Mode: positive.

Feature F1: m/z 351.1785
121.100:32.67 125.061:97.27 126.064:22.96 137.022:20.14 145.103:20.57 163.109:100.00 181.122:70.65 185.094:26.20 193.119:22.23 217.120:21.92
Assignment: Ion formula probably C19H27O6+. This ion alone may not settle the call. Much of the strong signal is not assigned to this ion. RT = 4.2 min

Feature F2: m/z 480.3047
104.105:26.10 116.061:5.86 135.114:7.19 137.123:5.80 184.068:17.36 283.263:11.93[C18H35O2+ loss of C5H12NO5P] 308.293:14.97[C20H38NO+ loss of C3H9O6P] 310.308:8.09 339.287:100.00[C21H39O3+ loss of C2H8NO4P] 340.291:14.27
Assignment: Ion formula probably C23H47NO7P+. Class: Glycerophospholipids. (p = 0.75). RT = 6.3 min

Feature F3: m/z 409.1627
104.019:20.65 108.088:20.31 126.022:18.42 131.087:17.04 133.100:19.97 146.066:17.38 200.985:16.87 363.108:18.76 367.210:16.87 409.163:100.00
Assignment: Ion formula probably C22H26NaO6+. This ion alone may not settle the call. RT = 5.0 min

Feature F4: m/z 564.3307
104.108:29.93[C5H14NO+] 125.000:12.19[C2H6O4P+] 171.114:20.73 184.072:100.00[C5H15NO4P+] 189.029:13.20 258.101:15.64 269.008:11.75 314.093:10.09 381.261:10.75[C22H37O5+ loss of C5H14NO4P] 546.328:34.47
Assignment: Ion formula probably C27H51NO9P+. (p = 0.84). RT = 4.8 min.
Chance of each structure for C27H50NO9P [M+H]+: 0.10 CC(=O)CCCCCCC(=O)CCC(COP(=O)([O-])OCC[N+](C)(C)C)OC(=O)CCCCCCC(C)=O; 0.90 none of these

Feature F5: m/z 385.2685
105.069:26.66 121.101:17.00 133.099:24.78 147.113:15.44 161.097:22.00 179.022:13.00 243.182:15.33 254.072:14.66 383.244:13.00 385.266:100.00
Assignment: No formula scored well. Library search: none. RT = 7.3 min

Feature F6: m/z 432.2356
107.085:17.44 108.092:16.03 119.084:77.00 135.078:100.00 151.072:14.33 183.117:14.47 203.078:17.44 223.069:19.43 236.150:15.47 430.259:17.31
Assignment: Ion formula C24H34NO6+; adduct and structure open. This scan alone may not settle the call. Much of the strong signal is not assigned to this ion. RT = 5.4 min

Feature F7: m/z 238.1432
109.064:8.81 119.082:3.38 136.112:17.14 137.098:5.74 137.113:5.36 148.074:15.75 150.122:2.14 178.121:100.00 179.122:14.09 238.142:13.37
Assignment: Ion formula C13H20NO3+; adduct and structure open. This scan alone may not settle the call. RT = 4.6 min

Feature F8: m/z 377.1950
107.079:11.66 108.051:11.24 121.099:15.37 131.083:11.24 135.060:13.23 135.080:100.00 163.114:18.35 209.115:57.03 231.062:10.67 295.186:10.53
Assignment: Likely Bisphenol A bis(2,3-dihydroxypropyl) ether, CC(C)(c1ccc(OCC(O)CO)cc1)c1ccc(OCC(O)CO)cc1 (C21H28O6, [M+H]+). RT = 4.0 min

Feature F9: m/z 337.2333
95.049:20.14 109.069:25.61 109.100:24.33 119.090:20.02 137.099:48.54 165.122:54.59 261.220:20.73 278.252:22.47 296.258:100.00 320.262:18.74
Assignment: No formula scored well. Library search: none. RT = 6.5 min

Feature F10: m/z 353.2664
109.062:17.08 133.100:20.94[C10H13+] 149.095:18.98[C10H13O+] 165.126:100.00[C11H17O+ loss of C10H20O3] 166.130:21.89 177.132:18.16 209.192:24.41[C14H25O+ loss of C7H12O3] 289.249:45.97 317.246:37.33[C21H33O2+ loss of 2 H2O] 335.257:64.36[C21H35O3+ loss of H2O]
Assignment: Ion formula C21H37O4+; adduct and structure open. This scan alone may not settle the call. (p = 0.95). RT = 6.4 min

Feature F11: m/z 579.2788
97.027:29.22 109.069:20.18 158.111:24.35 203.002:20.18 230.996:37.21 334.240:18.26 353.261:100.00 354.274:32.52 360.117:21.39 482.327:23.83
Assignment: Ion formula C25H48NaO11S+; adduct and structure open. This ion alone may not settle the call. RT = 6.0 min

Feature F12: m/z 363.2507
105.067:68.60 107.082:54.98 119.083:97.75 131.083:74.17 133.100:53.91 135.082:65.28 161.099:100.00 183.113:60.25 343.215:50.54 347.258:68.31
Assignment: Ion formula probably C22H35O4+. This spectrum alone may not be enough to confirm it. Much of the strong signal is not assigned to this ion. RT = 6.1 min

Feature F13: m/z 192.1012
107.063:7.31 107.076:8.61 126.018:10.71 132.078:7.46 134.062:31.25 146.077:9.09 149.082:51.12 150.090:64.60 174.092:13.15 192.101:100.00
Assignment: Ion formula C11H14NO2+; adduct and structure open. This scan alone may not settle the call. RT = 2.4 min

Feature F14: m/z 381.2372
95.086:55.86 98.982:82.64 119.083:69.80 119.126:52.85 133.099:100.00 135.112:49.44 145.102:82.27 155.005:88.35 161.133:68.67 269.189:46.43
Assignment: Small ions: 161.133 C12H17+, 145.102 C11H13+, 135.112 C5H15N2O2+, 95.086 C7H11+. No formula scored well. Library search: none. RT = 7.3 min

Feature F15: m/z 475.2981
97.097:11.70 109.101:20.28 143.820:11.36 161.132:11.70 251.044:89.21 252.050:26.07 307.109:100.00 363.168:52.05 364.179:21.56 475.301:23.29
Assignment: Ion formula C28H44O4P+; adduct and structure open. This scan alone may not settle the call. RT = 7.2 min

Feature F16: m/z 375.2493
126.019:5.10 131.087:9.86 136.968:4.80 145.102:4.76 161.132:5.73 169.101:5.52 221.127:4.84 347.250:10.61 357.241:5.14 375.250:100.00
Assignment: Ion formula C21H36NaO4+; adduct and structure open. This ion alone may not settle the call. RT = 6.5 min

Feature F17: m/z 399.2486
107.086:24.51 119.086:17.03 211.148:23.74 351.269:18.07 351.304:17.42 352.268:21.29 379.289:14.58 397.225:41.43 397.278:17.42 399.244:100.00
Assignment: Small ions: 119.086 C9H11+, 107.086 C8H11+. No formula scored well. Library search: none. RT = 7.1 min

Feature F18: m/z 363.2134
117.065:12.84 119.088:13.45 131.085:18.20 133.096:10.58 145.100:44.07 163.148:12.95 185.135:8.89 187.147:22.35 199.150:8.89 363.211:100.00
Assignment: Small ions: 133.096 C5H13N2O2+, 117.065 C4H9N2O2+. No formula scored well. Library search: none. RT = 6.5 min

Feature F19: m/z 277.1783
107.078:7.62 109.062:14.67 125.061:5.69[C7H9O2+ loss of C10H16O] 133.101:10.60[C10H13+ loss of C7H12O3] 137.059:100.00[C8H9O2+ loss of C9H16O] 138.063:10.66 145.101:5.50[C11H13+ loss of C6H12O3] 147.115:13.90 149.094:9.80 187.111:5.60[C13H15O+ loss of C4H10O2]
Assignment: Ion C17H25O3+, likely [M+H]+ of C17H24O3; structure open. (p = 0.70). RT = 5.6 min

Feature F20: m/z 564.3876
100.077:8.68[C5H10NO+] 104.106:100.00[C5H14NO+] 104.129:10.47 132.103:22.47[C6H14NO2+] 158.108:11.83 178.107:18.04[C7H16NO4+] 207.025:10.72 253.073:8.09 492.819:9.36 564.392:95.07[precursor]
Assignment: [M+H]+ of C32H53NO7; probably LDGCC 22:5, CCC=CCC=CCC=CCC=CCC=CCCCCCC(=O)OCC(O)COC(OCC[N+](C)(C)C)C(=O)[O-] or a near isomer. (p = 0.75). RT = 6.2 min.
Chance of each structure for C32H53NO7 [M+H]+: 0.17 LDGCC 22:5, CCC=CCC=CCC=CCC=CCC=CCCCCCC(=O)OCC(O)COC(OCC[N+](C)(C)C)C(=O)[O-]; 0.83 none of these

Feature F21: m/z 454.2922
121.121:11.55 143.097:9.74 155.010:10.13[C3H8O5P+] 155.083:12.79[C5H16O3P+] 185.014:10.41 282.278:15.28[C18H36NO+ loss of C3H9O6P] 313.273:100.00[C19H37O3+ loss of C2H8NO4P] 314.283:25.51 376.172:10.22 398.317:10.60
Assignment: Ion formula probably C21H45NO7P+. Class: Glycerophospholipids. (p = 0.80). RT = 6.0 min

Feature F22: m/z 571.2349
195.067:21.57[C10H11O4+] 209.075:20.34 213.074:17.80 281.105:39.53 295.118:31.71[C15H19O6+] 299.104:25.95 381.154:38.99 385.149:35.86 467.190:27.29 571.239:100.00[precursor]
Assignment: Ion C25H40NaO13+, likely [M+Na]+ of C25H40O13; structure open. (p = 0.91). RT = 5.2 min.
Chance of each structure for C25H40O13 [M+Na]+: 0.18 COC(=O)CC(C)OC(=O)CC(C)OC(=O)CC(C)OC(=O)CC(C)OC(=O)CC(C)OC(=O)CC(C)O (in silico); 0.04 CCC(O)C(=O)OC(CC)C(=O)OC(CC)C(=O)OC(CC)C(=O)OC(CC)C(=O)OC(CC)C(=O)OC; 0.78 none of these

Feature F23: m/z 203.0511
96.944:17.11 98.946:10.88 109.012:22.68[C6H5S+ loss of C6H6O] 114.950:9.42 125.013:17.50 155.074:8.62 173.083:9.02 185.042:45.36[C12H9S+ loss of H2O] 186.051:100.00 203.051:24.54[precursor]
Assignment: Likely Diphenylsulfoxide, [O-][S+](c1ccccc1)c1ccccc1 (C12H10OS, [M+H]+). This scan alone may not settle the call. (p = 0.76). RT = 4.1 min.
Chance of each structure for C12H10OS [M+H]+: 0.76 Diphenylsulfoxide, [O-][S+](c1ccccc1)c1ccccc1; 0.24 none of these

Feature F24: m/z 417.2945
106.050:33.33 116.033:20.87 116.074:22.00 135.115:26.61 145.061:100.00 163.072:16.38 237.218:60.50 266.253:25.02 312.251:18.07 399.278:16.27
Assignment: Ion formula probably C21H41N2O6+. This spectrum alone may not be enough to confirm it. RT = 5.9 min

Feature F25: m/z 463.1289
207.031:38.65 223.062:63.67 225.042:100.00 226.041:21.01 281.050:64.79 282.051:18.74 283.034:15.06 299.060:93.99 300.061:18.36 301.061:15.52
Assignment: No formula scored well. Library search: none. RT = 7.2 min

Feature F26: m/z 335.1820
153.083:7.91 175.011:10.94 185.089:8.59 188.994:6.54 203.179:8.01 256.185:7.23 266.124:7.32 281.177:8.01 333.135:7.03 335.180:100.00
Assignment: No formula scored well. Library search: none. RT = 4.9 min

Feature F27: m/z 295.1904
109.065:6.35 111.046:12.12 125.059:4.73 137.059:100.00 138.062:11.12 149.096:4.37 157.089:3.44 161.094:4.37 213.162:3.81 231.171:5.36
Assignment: Tentative formulas, best first: C17H27O4+ 0.86. If right, neutral C17H26O4, [M+H]+. Under C17H27O4+: fragment formulas: 149.096 C10H13O+, 137.059 C8H9O2+, 125.059 C7H9O2+, 109.065 C7H9O+. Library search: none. RT = 4.9 min

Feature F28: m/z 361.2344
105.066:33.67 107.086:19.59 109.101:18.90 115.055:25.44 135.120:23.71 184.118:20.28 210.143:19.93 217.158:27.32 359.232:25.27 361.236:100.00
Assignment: Ion formula probably C22H33O4+. This spectrum alone may not be enough to confirm it. Much of the strong signal is not assigned to this ion. RT = 6.8 min

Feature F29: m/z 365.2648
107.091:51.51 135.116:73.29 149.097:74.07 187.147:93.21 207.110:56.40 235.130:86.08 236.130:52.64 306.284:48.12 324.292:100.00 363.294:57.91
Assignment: Small ions: 149.097 C10H13O+. No formula scored well. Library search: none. RT = 7.0 min

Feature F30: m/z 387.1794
103.055:11.59[C8H7+] 105.070:100.00[C8H9+] 106.074:9.65 109.107:8.60 119.051:14.28[C8H7O+] 121.067:16.46 123.076:6.88 133.107:8.07 178.085:7.48 321.120:7.33
Assignment: Ion C22H27O6+, likely [M+H]+ of C22H26O6; structure open. (p = 0.78). RT = 5.0 min.
Chance of each structure for C22H26O6 [M+H]+: 0.48 Cc1ccc(C2OC3COC(c4ccc(C)cc4)OC3C(C(O)CO)O2)cc1; 0.07 Cc1cccc(C2OC3COC(c4cccc(C)c4)OC3C(C(O)CO)O2)c1; 0.04 Cc1ccc(C2OC3COC(c4ccccc4C)OC3C(C(O)CO)O2)cc1; 0.03 Cc1ccccc1C1OC2COC(c3ccccc3C)OC2C(C(O)CO)O1; 0.38 none of these

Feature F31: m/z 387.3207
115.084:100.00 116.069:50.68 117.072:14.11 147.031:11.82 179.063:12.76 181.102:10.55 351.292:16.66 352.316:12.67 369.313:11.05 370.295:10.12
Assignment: Ion formula probably C21H43N2O4+. RT = 5.3 min

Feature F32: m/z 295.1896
109.065:12.03[C7H9O+ loss of C10H18O3] 135.080:5.65[C9H11O+ loss of C8H16O3] 137.059:100.00[C8H9O2+ loss of C9H18O2] 137.091:4.75 138.062:22.13 149.092:4.59 165.089:6.63 175.111:6.51[C12H15O+ loss of C5H12O3] 203.179:6.12[C15H23+ loss of C2H4O4] 231.174:5.08[C16H23O+ loss of CH2O2 + H2O]
Assignment: Ion C17H27O4+, likely [M+H]+ of C17H26O4; structure open. (p = 0.80). RT = 5.6 min

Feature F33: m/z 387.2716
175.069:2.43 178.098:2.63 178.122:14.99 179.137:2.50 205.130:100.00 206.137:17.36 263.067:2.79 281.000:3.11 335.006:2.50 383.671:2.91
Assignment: No formula scored well. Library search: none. RT = 3.5 min

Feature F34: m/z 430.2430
119.047:9.92 121.048:9.07 123.118:18.36 159.061:25.42 163.076:11.60[C10H11O2+] 171.090:8.97 216.122:100.00[C10H18NO4+] 217.130:10.76 333.130:9.70 344.305:9.60
Assignment: Likely COC(=O)CCC(=O)OCCN1C(C)(C)CC(OC(=O)CCC(=O)OC)CC1(C)C (C21H35NO8, [M+H]+). This scan alone may not settle the call. (p = 0.73). RT = 3.3 min.
Chance of each structure for C21H35NO8 [M+H]+: 0.73 COC(=O)CCC(=O)OCCN1C(C)(C)CC(OC(=O)CCC(=O)OC)CC1(C)C; 0.27 none of these

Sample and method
Sample origin: Oculina patagonica
Mass spectrometer: maXis
Study design: Oculina patagonica corals and the pathogens Vibrio mediterranei and Vibrio coralliilyticus were studied alone and together, in petri-dish cultures and in coral experiments at 20 and 28 °C. Corals were uninfected, infected, or exposed to vibrios enclosed in dialysis membranes. The aim was to see how Vibrio competition changes coral metabolomes.
This injection: treatment: coral with the two vibrios in separate membranes; setting: 28 °C; material: coral tissue; method: C18 reversed phase, ESI positive, maXis Q-TOF
Study: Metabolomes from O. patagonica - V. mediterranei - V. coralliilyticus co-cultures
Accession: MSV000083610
